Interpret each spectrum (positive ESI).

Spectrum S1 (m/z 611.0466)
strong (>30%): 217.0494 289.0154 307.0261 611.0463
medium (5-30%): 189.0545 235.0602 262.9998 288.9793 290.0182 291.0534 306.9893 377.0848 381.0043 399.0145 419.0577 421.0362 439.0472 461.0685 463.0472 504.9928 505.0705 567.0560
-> Losses from the precursor: CO2 to 567.0560. No confident formula. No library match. RT = 178 s

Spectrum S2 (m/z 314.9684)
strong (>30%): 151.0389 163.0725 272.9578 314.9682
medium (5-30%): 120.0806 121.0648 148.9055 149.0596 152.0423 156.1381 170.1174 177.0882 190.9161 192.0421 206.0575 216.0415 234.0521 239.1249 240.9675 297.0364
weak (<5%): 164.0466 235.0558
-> Losses from the precursor: C2H2O to 272.9578. No confident formula. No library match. RT = 196 s

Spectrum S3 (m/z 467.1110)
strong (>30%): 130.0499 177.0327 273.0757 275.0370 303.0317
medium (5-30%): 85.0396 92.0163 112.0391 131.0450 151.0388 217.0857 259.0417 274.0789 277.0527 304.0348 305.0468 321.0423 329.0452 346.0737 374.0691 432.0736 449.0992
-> Losses from the precursor: H2O + NH3 to 432.0736. Tentative formulas, best first: C20H23N2O9S+ (94% of fragment height). If right, neutral C20H22N2O9S, [M+H]+. Under C20H23N2O9S+: fragment formulas: 432.0736 C20H18NO8S+, 374.0691 C18H16NO6S+, 346.0737 C17H16NO5S+, 321.0423 C15H13O6S+, 305.0468 C15H13O5S+, 303.0317 C15H11O5S+, 277.0527 C14H13O4S+, 275.0370 C14H11O4S+, 259.0417 C14H11O3S+, 217.0857 C13H13O3+, 151.0388 C8H7O3+, 131.0450 C4H7N2O3+, 130.0499 C5H8NO3+, 112.0391 C5H6NO2+, 92.0163 C2H6NOS+, 85.0396 C3H5N2O+. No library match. RT = 208 s

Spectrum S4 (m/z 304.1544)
strong (>30%): 138.0185 [C6H4NO3+] 219.0649 [C12H11O4+] 286.1434 [C17H20NO3+]
medium (5-30%): 113.0596 [C6H9O2+] 191.0701 [C11H11O3+] 213.0545 230.1536 [C15H20NO+] 232.0684 243.0650 245.0441 258.0755 259.0598 261.0754 263.0547 269.0443 287.0546 287.1453 304.1546 [C17H22NO4+ precursor]
weak (<5%): 231.0654 [C13H11O4+] 235.0600 258.0474 258.1485 [C16H20NO2+]
-> C17H22NO4+; most likely C17H21NO4 as [M+H]+. No structure assigned. A better scan would help confirm this. RT = 226 s

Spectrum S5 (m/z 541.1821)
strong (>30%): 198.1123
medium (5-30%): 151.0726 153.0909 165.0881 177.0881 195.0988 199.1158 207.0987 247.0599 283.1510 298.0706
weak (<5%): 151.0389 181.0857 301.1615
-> By mass alone: 153.0909 C9H13O2+. No confident formula. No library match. RT = 243 s

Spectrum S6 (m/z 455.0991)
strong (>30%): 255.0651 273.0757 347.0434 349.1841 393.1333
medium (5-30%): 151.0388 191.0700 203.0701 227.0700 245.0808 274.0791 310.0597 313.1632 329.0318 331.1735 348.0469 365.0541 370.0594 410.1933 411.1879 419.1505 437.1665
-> No confident formula. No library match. RT = 253 s

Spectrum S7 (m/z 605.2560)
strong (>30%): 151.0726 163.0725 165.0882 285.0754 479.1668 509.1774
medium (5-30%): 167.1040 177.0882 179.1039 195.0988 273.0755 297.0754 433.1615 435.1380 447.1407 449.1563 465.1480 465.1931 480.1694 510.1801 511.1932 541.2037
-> No confident formula. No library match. RT = 306 s

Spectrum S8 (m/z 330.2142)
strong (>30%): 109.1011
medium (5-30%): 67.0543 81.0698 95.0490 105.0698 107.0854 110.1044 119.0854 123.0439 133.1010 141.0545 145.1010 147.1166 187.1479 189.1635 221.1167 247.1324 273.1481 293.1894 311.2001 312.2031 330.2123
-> By mass alone: 147.1166 C11H15+, 145.1010 C11H13+, 133.1010 C10H13+, 123.0439 C7H7O2+, 119.0854 C9H11+, 109.1011 C8H13+, 107.0854 C8H11+, 105.0698 C8H9+, 95.0490 C6H7O+, 81.0698 C6H9+, 67.0543 C5H7+. No confident formula. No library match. RT = 319 s

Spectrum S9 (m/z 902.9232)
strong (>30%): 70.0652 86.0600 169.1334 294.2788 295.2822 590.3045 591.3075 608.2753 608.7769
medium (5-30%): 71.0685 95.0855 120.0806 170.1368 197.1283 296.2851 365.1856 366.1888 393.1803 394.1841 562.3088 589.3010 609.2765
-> By mass alone: 169.1334 C9H17N2O+, 120.0806 C8H10N+, 95.0855 C7H11+, 86.0600 C4H8NO+, 70.0652 C4H8N+. No confident formula. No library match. RT = 372 s

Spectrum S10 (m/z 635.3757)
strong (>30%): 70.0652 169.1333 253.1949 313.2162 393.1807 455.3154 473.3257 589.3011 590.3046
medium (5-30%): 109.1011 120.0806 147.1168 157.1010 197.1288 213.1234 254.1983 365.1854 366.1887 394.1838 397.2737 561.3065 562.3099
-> By mass alone: 169.1333 C9H17N2O+, 157.1010 C12H13+, 147.1168 C11H15+, 120.0806 C8H10N+, 109.1011 C8H13+, 70.0652 C4H8N+. No confident formula. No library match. RT = 385 s

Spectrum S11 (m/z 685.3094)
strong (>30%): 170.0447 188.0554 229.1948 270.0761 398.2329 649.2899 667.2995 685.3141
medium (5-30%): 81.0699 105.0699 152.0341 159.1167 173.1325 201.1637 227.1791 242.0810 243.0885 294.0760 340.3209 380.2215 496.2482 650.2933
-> Losses from the precursor: H2O to 667.2995, 2 H2O to 649.2899. Tentative formulas, best first: C37H44F3N2O7+ (100% of fragment height); C37H46N2NaO9+ (95% of fragment height). If right, neutral C37H43F3N2O7, [M+H]+. Under C37H44F3N2O7+: fragment formulas: 667.2995 C37H42F3N2O6+, 649.2899 C37H40F3N2O5+, 380.2215 C24H30NO3+, 294.0760 C17H12NO4+, 242.0810 C14H12NO3+, 229.1948 C17H25+, 227.1791 C17H23+, 201.1637 C15H21+, 173.1325 C13H17+, 170.0447 C7H8NO4+, 159.1167 C12H15+, 152.0341 C7H6NO3+, 105.0699 C8H9+, 81.0699 C6H9+. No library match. RT = 455 s

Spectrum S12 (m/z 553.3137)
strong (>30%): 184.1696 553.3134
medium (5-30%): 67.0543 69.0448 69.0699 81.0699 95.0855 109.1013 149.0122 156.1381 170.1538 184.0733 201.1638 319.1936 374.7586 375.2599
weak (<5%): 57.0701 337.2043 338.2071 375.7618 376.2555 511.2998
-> By mass alone: 170.1538 C10H20NO+, 156.1381 C9H18NO+, 109.1013 C8H13+, 95.0855 C7H11+, 81.0699 C6H9+, 69.0699 C5H9+, 69.0448 C3H5N2+, 67.0543 C5H7+, 57.0701 C4H9+. No confident formula. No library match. RT = 455 s

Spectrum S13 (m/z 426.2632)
strong (>30%): 69.0699 [C5H9+] 81.0699 [C6H9+] 83.0855 [C6H11+] 95.0855 [C7H11+] 107.0855 [C8H11+] 159.1167 [C12H15+] 173.1323 [C13H17+] 188.0552 203.1065 [C13H15O2+] 241.1948 [C18H25+] 332.1851 [C19H26NO4+] 408.2526 [C26H34NO3+] 426.2639 [C26H36NO4+ precursor]
medium (5-30%): 93.0698 [C7H9+] 109.1012 [C8H13+] 121.1011 [C9H13+] 145.1011 [C11H13+] 147.1167 [C11H15+] 152.0341 [C7H6NO3+] 170.0447 [C7H8NO4+] 201.1637 [C15H21+] 277.1945 [C21H25+]
-> Ion formula probably C26H36NO4+. RT = 456 s

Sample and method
Organism: Alternaria
MS platform: Q Exactive
Time: 3 weeks
Material: fungal culture extract
Method: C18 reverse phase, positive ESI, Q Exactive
Extract: ethyl acetate
Title: Chemical and Genetic Fungal Diversity
MassIVE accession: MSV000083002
